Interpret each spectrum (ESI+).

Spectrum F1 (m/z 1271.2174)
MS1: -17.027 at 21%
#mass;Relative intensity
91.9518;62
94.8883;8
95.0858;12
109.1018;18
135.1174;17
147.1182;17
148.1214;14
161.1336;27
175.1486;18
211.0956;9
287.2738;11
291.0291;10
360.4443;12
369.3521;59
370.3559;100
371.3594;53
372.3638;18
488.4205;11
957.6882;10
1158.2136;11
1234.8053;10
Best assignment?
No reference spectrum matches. No confident formula. Small ions: 161.1336 C12H17+, 147.1182 C11H15+, 135.1174 C10H15+, 109.1018 C8H13+, 95.0858 C7H11+. RT 1323 s. Collision energy 27.5.

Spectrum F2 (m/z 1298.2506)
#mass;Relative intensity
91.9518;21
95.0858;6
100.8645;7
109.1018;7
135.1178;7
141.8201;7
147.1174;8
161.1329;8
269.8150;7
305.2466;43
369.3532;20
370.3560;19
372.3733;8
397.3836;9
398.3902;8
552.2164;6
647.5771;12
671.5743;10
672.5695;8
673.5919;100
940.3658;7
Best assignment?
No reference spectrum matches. No confident formula. Small ions: 161.1329 C12H17+, 147.1174 C11H15+, 135.1178 C10H15+, 109.1018 C8H13+, 95.0858 C7H11+. The spectrum may be mixed. RT 1329 s. Collision energy 27.5.

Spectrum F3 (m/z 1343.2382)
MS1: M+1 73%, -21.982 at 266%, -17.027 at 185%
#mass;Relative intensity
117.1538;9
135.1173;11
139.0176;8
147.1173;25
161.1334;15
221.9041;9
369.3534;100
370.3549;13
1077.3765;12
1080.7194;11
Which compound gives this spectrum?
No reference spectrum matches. No confident formula. Small ions: 161.1334 C12H17+, 147.1173 C11H15+, 135.1173 C10H15+. RT 1343 s. Collision energy 27.5.

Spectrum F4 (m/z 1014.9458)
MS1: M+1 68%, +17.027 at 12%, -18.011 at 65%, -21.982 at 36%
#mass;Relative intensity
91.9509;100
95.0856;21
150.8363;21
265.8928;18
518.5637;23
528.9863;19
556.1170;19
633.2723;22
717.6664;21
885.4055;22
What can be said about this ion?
Ion formula C65H124NO6+; adduct and structure open. A better scan would help confirm this. Much of the strong signal is not assigned to this ion. RT 1348 s. Collision energy 27.5.

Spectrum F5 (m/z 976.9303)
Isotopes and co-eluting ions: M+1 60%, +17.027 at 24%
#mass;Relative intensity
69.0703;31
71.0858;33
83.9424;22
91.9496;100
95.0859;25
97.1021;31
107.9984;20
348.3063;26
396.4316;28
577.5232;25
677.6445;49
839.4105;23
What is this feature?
Ion formula probably C62H122NO6+. Confidence 0.71. RT 1350 s. Collision energy 27.5.

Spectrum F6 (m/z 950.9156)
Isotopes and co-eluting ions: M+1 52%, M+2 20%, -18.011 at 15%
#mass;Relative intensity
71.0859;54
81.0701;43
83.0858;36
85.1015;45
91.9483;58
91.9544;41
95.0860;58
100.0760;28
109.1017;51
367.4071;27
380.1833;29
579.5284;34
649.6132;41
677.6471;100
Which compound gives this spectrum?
Ion formula probably C60H120NO6+. Confidence 0.54. RT 1350 s. Collision energy 27.5.

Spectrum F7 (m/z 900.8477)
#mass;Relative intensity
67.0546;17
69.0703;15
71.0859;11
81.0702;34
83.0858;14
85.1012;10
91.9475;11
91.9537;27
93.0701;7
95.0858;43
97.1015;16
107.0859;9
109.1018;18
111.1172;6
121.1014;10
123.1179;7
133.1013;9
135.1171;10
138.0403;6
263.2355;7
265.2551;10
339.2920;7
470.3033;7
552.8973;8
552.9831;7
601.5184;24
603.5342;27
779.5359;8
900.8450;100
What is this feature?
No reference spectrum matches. No confident formula. Small ions: 109.1018 C8H13+, 97.1015 C7H13+, 95.0858 C7H11+, 83.0858 C6H11+, 81.0702 C6H9+, 71.0859 C5H11+, 69.0703 C5H9+, 67.0546 C5H7+. The spectrum may be mixed. RT 1354 s. Collision energy 27.5.

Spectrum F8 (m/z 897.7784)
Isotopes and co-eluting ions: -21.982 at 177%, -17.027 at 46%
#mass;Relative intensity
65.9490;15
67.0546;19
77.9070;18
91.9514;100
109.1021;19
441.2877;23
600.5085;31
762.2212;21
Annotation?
Ion formula probably C57H102NO6+. What was isolated is the M+1 isotope of that ion. RT 1354 s. Collision energy 27.5.

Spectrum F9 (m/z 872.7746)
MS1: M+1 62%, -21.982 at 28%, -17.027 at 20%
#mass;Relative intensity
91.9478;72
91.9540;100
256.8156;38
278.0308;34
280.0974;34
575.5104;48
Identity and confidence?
Ion formula probably C55H102NO6+. A better scan would help confirm this. Much of the strong signal is not assigned to this ion. RT 1434 s. Collision energy 27.5.

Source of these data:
Organism: Mus musculus
Mass spectrometer: Thermo Q Exactive Orbitrap
Material: blood plasma
Treatment: dimethyl fumarate
Medium: high-fat diet
This injection: diet: HFD; chromatography: Reversed phase; Thermo Acclaim C30 (150 x 2.1mm,3um); sample source: Plasma
Study: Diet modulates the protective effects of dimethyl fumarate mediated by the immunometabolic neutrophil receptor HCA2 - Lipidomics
